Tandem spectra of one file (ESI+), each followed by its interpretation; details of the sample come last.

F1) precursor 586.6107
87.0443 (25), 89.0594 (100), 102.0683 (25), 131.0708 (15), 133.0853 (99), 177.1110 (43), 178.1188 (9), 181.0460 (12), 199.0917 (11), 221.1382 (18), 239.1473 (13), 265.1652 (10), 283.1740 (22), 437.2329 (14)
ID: Low-mass fragments fit 131.0708 C6H11O3+, 89.0594 C4H9O2+, 87.0443 C4H7O2+. Often a marker: 89.0594 (polyethylene glycol unit); isomers are possible. Retention 248 s.

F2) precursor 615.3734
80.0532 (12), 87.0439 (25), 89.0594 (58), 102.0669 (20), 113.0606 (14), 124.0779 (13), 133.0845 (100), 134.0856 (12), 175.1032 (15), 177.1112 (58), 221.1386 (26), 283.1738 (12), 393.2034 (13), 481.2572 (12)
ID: Composition C32H55O11+; not identified further. This scan alone may not settle the call. (p = 0.92). Retention 250 s.
Annotated peaks: m/z 283.1738 C12H27O7+; m/z 113.0606 C6H9O2+; m/z 89.0594 C4H9O2+; m/z 87.0439 C4H7O2+

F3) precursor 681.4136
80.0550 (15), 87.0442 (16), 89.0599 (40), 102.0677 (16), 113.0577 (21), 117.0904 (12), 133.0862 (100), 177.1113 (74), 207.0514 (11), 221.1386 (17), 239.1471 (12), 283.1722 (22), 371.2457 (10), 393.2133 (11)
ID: Low-mass fragments fit 89.0599 C4H9O2+, 87.0442 C4H7O2+. Often a marker: 89.0599 (polyethylene glycol unit); isomers are possible. Retention 254 s.

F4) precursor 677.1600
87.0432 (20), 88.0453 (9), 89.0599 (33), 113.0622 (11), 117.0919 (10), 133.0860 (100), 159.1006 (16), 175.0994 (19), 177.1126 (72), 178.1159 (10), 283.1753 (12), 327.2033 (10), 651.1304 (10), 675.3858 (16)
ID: Low-mass fragments fit 117.0919 C6H13O2+, 89.0599 C4H9O2+, 87.0432 C4H7O2+. Often a marker: 89.0599 (polyethylene glycol unit); isomers are possible. Retention 255 s.

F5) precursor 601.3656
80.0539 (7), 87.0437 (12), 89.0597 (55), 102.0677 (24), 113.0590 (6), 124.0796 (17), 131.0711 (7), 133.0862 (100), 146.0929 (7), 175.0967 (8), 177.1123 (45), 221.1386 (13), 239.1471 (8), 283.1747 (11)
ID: Low-mass fragments fit 131.0711 C6H11O3+, 89.0597 C4H9O2+, 87.0437 C4H7O2+. Often a marker: 89.0597 (polyethylene glycol unit); isomers are possible. Retention 258 s.

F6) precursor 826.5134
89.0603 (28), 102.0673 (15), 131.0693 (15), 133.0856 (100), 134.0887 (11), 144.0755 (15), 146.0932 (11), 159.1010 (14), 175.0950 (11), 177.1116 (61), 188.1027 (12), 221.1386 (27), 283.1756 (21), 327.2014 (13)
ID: Tentative composition C40H76NO16+. Retention 261 s.
Annotated peaks: m/z 327.2014 C14H31O8+; m/z 283.1756 C12H27O7+; m/z 159.1010 C8H15O3+; m/z 131.0693 C6H11O3+; m/z 89.0603 C4H9O2+

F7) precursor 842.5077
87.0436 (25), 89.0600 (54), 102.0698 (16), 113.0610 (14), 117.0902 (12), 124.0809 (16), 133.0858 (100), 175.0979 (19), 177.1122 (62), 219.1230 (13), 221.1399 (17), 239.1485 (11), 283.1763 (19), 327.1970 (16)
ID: Low-mass fragments fit 89.0600 C4H9O2+, 87.0436 C4H7O2+. Often a marker: 89.0600 (polyethylene glycol unit); isomers are possible. Retention 263 s.

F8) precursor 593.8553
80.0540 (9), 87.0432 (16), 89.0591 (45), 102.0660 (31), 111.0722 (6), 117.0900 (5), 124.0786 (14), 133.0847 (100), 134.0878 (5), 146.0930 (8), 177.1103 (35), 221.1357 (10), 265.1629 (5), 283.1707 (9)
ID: Low-mass fragments fit 89.0591 C4H9O2+, 87.0432 C4H7O2+. Often a marker: 89.0591 (polyethylene glycol unit); isomers are possible. Retention 264 s.

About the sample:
Species: Homo sapiens
MS platform: maXis
Preparation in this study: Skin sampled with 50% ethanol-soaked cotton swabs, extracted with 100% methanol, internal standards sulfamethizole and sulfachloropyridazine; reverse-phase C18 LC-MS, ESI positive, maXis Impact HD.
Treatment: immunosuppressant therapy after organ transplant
Time: clinic visit
Extract: methanol 100%
Side: Right
Method: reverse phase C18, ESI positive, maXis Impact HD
Material: face skin swab
Clinical group: transplant recipients, chronic illness
Project: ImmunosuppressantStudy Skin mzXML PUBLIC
